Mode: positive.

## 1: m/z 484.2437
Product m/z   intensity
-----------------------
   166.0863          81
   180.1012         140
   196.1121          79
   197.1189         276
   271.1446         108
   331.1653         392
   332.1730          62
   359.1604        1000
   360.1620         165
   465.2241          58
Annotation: Tentative composition C26H34N3O6+. (p = 0.66). RT 268 s.
Fragment ions: 166.0863 = C9H12NO2+; 180.1012 = C10H14NO2+; 196.1121 = C14H14N+; 197.1189 = C14H15N+•; 331.1653 = C18H23N2O4+; 359.1604 = C19H23N2O5+

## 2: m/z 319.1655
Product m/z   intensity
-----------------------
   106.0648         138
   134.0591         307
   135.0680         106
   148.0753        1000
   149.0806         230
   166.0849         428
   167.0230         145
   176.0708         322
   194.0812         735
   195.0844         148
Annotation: Likely formula C17H22N2O4 ([M+H]+, ion C17H23N2O4+). (p = 0.84). RT 235 s.
Fragment ions: 106.0648 = C7H8N+; 134.0591 = C8H8NO+; 135.0680 = C8H9NO+•; 148.0753 = C9H10NO+; 166.0849 = C9H12NO2+; 176.0708 = C10H10NO2+; 194.0812 = C10H12NO3+

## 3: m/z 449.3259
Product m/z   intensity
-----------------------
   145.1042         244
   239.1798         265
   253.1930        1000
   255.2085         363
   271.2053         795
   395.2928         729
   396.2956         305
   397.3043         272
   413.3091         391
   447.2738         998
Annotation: Composition C27H45O5+; not identified further. RT 270 s.

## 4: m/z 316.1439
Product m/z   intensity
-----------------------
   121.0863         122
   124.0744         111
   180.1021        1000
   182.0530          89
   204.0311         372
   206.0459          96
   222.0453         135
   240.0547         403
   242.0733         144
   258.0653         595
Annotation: Likely calcium adduct ion: CaC13H26NO5+. (p = 0.51). RT 321 s.

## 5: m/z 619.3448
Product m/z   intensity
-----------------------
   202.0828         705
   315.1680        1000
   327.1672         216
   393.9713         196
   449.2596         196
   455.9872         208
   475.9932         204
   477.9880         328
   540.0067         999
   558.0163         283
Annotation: [M+Na]+ of C33H48N4O6; best candidate, uncertain: Stercobilinogen, CCC1C(=O)NC(Cc2[nH]c(Cc3[nH]c(CC4NC(=O)C(C)C4CC)c(C)c3CCC(=O)O)c(CCC(=O)O)c2C)C1C. RT 324 s.

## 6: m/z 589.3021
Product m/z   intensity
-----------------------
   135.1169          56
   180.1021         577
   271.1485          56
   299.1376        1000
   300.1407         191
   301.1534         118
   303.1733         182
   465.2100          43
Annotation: [M+H]+ of C33H40N4O6; a weak lead is C=CC1=C(C)C(Cc2[nH]c(Cc3[nH]c(C=C4NC(=O)C(C)=C4CC)c(C)c3CCC(=O)O)c(CCC(=O)O)c2C)NC1=O or something close to it. Likely class: Tetrapyrroles and derivatives. (p = 0.51). RT 394 s.
Fragment ions: 135.1169 = C10H15+; 180.1021 = C10H14NO2+; 271.1485 = C21H19+; 299.1376 = C17H19N2O3+; 301.1534 = C17H21N2O3+; 303.1733 = C22H23O+

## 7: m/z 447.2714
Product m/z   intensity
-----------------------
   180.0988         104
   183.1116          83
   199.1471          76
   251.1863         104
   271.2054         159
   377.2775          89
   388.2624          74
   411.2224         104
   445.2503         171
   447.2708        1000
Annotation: Tentative composition C26H39O6+. A better scan would help confirm this. RT 276 s.

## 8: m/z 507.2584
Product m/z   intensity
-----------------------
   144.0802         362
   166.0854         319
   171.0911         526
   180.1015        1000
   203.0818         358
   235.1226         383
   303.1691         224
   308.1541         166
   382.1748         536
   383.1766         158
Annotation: By mass alone: 171.0911 C11H11N2+, 144.0802 C10H10N+. RT 245 s.

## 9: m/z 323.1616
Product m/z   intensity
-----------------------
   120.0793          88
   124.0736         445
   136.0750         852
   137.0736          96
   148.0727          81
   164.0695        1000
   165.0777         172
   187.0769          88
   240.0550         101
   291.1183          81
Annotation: By mass alone: 136.0750 C8H10NO+. RT 188 s.

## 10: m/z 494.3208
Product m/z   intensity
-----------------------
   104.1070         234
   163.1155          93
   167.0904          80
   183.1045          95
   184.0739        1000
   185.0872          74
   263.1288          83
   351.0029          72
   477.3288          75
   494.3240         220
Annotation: By mass alone: 104.1070 C5H14NO+. RT 368 s.

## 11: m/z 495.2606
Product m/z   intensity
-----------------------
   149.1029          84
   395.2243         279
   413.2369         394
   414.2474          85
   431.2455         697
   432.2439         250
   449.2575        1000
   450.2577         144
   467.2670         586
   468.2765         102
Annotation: No confident match or formula. RT 332 s.

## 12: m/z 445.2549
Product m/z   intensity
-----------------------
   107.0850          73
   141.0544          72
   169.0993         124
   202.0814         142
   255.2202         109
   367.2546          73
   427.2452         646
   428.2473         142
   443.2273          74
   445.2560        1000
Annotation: Tentative composition C24H38NaO6+. (p = 0.79). RT 308 s.
Fragment ions: 107.0850 = C8H11+; 141.0544 = C7H9O3+; 427.2452 = C24H36NaO5+; 445.2560 = C24H38NaO6+ precursor

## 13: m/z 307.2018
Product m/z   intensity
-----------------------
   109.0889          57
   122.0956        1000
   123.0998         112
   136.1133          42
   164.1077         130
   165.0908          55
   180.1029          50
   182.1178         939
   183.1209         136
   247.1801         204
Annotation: Tentative composition C17H27N2O3+. (p = 0.51). RT 262 s.
Fragment ions: 122.0956 = C8H12N+; 165.0908 = C10H13O2+; 182.1178 = C10H16NO2+; 247.1801 = C15H23N2O+

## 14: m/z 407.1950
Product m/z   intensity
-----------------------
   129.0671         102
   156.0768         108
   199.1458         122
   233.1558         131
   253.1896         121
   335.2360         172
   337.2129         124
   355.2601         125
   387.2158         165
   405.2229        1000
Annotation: Tentative composition C22H28N2NaO4+. Another ion of the same compound would help confirm this. Some main peaks are unassigned, so the spectrum may be mixed. RT 231 s.

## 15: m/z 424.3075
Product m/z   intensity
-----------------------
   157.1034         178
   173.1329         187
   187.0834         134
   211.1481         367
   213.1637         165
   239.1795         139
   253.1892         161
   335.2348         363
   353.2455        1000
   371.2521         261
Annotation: Not annotated. RT 183 s.

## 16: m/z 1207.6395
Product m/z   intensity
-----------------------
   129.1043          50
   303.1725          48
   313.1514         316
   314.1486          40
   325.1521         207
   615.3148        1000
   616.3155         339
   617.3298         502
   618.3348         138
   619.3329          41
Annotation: Composition C66H88N8NaO12+; not identified further. Some main peaks are unassigned, so the spectrum may be mixed. RT 321 s.

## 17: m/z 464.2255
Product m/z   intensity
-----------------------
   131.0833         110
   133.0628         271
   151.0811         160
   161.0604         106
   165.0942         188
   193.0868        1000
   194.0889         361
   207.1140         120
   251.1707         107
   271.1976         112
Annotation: Composition C24H34NO8+; not identified further. A better scan would help confirm this. RT 245 s.

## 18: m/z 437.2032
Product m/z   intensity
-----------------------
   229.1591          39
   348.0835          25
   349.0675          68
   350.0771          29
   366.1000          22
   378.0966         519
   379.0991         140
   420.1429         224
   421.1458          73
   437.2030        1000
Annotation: Composition C23H30N2NaO5+; not identified further. Another ion of the same compound would help confirm this. RT 225 s.

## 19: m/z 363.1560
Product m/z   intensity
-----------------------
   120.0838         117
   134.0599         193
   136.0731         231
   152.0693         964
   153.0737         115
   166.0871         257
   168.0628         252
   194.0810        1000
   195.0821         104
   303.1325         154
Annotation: Tentative composition C18H23N2O6+. A better scan would help confirm this. (p = 0.66). RT 191 s.
Fragment ions: 134.0599 = C8H8NO+; 152.0693 = C8H10NO2+; 194.0810 = C10H12NO3+; 303.1325 = C16H19N2O4+

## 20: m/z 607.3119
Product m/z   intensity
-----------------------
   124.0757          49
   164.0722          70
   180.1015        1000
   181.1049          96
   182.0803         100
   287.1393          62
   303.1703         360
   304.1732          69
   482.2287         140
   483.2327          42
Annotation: Likely formula C33H42N4O7 ([M+H]+, ion C33H43N4O7+). (p = 0.88). RT 272 s.
Fragment ions: 124.0757 = C7H10NO+; 180.1015 = C10H14NO2+; 182.0803 = C9H12NO3+; 287.1393 = C16H19N2O3+; 303.1703 = C17H23N2O3+

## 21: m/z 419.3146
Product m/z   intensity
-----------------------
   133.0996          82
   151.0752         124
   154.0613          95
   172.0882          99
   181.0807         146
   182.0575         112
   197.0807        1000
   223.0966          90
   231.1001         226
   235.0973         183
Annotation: Tentative composition C26H43O4+. (p = 0.80). RT 407 s.
Fragment ions: 151.0752 = C9H11O2+; 182.0575 = C9H10O4+•; 197.0807 = C10H13O4+; 223.0966 = C12H15O4+

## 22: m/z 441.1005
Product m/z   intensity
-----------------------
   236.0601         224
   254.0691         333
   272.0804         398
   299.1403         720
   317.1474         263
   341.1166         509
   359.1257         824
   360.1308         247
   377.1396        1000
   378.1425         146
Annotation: Unassigned. RT 212 s.

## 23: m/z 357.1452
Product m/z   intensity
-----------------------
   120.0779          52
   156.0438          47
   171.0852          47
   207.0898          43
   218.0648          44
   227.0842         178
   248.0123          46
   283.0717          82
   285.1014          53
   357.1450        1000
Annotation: Formula candidates: C19H21N2O5+, score 0.18. RT 192 s.

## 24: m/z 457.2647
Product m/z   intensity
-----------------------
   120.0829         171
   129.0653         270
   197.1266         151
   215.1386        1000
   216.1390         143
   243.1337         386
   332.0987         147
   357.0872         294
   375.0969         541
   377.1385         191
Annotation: Tentative composition C21H37N4O7+. RT 208 s.

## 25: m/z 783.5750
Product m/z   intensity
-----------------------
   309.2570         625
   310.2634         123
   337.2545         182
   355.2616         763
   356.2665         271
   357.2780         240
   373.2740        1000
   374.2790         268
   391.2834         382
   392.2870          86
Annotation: Tentative composition C48H79O8+. The call may need more than this one scan. (p = 0.57). RT 341 s.
Fragment ions: 309.2570 = C23H33+; 355.2616 = C24H35O2+; 357.2780 = C24H37O2+; 373.2740 = C24H37O3+; 391.2834 = C24H39O4+
Possible structures for C48H78O8 [M+H]+ (probability): CC(CCC(=O)O)C1CCC2C3C(O)CC4CC(OC(=O)CCC(C)C5CCC6C7C(O)CC8CC(O)CCC8(C)C7CC(O)C56C)CCC4(C)C3CCC12C 0.20; CC(CCC(=O)OC1CCC2(C)C(C1)CC(O)C1C2CC(O)C2(C)C(C(C)CCC(=O)O)CCC12)C1CCC2C3CCC4CC(O)CCC4(C)C3CC(O)C12C 0.05; CC(CCC(=O)OC1CCC2(C)C(C1)CC(O)C1C2CC(O)C2(C)C(C(C)CCC(=O)O)CCC12)C1CCC2C3C(O)CC4CC(O)CCC4(C)C3CCC12C 0.04; not listed 0.71

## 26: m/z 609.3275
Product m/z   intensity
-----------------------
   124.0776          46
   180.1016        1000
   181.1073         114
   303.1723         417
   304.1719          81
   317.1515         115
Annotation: Tentative composition C33H45N4O7+. (p = 0.87). RT 263 s.
Fragment ions: 180.1016 = C10H14NO2+; 303.1723 = C20H21N3+•

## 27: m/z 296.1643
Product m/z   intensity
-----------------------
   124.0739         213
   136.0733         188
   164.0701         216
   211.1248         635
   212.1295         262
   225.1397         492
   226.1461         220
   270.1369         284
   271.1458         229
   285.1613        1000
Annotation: Tentative composition C19H22NO2+. Some main peaks are unassigned, so the spectrum may be mixed. RT 249 s.

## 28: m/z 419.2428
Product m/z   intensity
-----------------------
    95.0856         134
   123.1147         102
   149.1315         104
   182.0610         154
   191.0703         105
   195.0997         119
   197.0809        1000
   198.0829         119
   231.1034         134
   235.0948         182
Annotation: Likely formula C24H34O6 ([M+H]+, ion C24H35O6+). (p = 0.75). RT 408 s.
Fragment ions: 95.0856 = C7H11+; 149.1315 = C11H17+; 191.0703 = C11H11O3+; 197.0809 = C10H13O4+

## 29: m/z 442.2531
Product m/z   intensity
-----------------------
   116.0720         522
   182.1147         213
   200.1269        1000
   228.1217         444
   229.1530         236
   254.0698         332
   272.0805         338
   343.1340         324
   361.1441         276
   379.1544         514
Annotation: Tentative composition C21H36N3O7+. A better scan would help confirm this. RT 216 s.

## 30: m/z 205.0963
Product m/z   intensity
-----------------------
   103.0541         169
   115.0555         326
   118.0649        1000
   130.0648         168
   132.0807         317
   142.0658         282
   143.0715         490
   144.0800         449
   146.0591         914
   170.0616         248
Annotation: Composition C11H13N2O2+; not identified further. A better scan would help confirm this. (p = 0.90). RT 48 s.
Fragment ions: 103.0541 = C8H7+; 118.0649 = C8H8N+; 130.0648 = C9H8N+; 132.0807 = C9H10N+; 144.0800 = C10H10N+; 146.0591 = C9H8NO+
Possible structures for C11H12N2O2 [M+H]+ (probability): Tryptophan, NC(Cc1c[nH]c2ccccc12)C(=O)O 0.19; not listed 0.81

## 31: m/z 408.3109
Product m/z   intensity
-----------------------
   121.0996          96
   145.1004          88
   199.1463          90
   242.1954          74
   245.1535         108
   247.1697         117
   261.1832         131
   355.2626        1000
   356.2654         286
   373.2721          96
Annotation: Likely formula C24H38O4 ([M+NH4]+, ion C24H42NO4+). Likely class: Steroids and steroid derivatives. A better scan would help confirm this. (p = 0.84). RT 346 s.
Fragment ions: 145.1004 = C11H13+; 261.1832 = C17H25O2+; 355.2626 = C24H35O2+; 373.2721 = C24H37O3+
Possible structures (probability): 7alpha-hydroxy-3-oxo-5beta-cholan-24-oate, CC(CCC(=O)O)C1CCC2C3C(O)CC4CC(=O)CCC4(C)C3CCC12C as [M+NH4]+ 0.25; 3a,7k-chenodeoxy-cholic-acid, CC(CCC(=O)O)C1CCC2C3C(=O)CC4CC(O)CCC4(C)C3CCC12C as [M+NH4]+ 0.11; 12alpha-hydroxy-3-oxo-5beta-cholan-24-oate, CC(CCC(=O)O)C1CCC2C3CCC4CC(=O)CCC4(C)C3CC(O)C12C as [M+NH4]+ 0.09; CC(CCC(=O)O)C1CCC2C3C(O)CC4CC(N)CCC4(C)C3CC(O)C12C as [M+H]+ 0.05; 12-Ketolithocholic acid, CC(CCC(=O)O)C1CCC2C3CCC4CC(O)CCC4(C)C3CC(=O)C12C as [M+NH4]+ 0.03; not listed 0.47

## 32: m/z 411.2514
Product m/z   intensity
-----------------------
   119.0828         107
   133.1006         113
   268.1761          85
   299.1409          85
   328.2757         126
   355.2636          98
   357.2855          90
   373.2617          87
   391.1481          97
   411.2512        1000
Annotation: Tentative composition C24H36NaO4+. A better scan would help confirm this. RT 343 s.

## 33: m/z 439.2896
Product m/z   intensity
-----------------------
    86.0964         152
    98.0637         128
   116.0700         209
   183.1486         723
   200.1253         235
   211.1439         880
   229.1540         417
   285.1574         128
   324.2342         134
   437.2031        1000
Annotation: Likely formula C22H38N4O5 ([M+H]+, ion C22H39N4O5+). Likely class: Polypeptides. A better scan would help confirm this. (p = 0.89). RT 217 s.
Fragment ions: 86.0964 = C5H12N+; 116.0700 = C5H10NO2+; 183.1486 = C10H19N2O+; 211.1439 = C11H19N2O2+; 229.1540 = C11H21N2O3+; 285.1574 = C14H23NO5+•
Possible structures for C22H38N4O5 [M+H]+ (probability): CCC(C)C(N)C(=O)N1CCCC1C(=O)NC(CC(C)C)C(=O)N1CCCC1C(=O)O (in silico) 0.06; CC(C)CC(N)C(=O)N1CCCC1C(=O)NC(CC(C)C)C(=O)N1CCCC1C(=O)O (in silico) 0.05; CCC(C)C(NC(=O)C1CCCN1C(=O)C(N)CC(C)C)C(=O)N1CCCC1C(=O)O (in silico) 0.03; not listed 0.86

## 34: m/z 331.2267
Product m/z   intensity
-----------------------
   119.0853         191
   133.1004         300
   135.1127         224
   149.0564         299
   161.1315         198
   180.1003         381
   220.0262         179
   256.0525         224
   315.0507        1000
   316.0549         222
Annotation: By mass alone: 161.1315 C12H17+, 133.1004 C10H13+, 119.0853 C9H11+. RT 272 s.

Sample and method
Organism or sample type: Mus musculus
Mass spectrometer: impact
Health: healthy
Extract: methanol-water (1:1)
Material: caecum tissue
Method: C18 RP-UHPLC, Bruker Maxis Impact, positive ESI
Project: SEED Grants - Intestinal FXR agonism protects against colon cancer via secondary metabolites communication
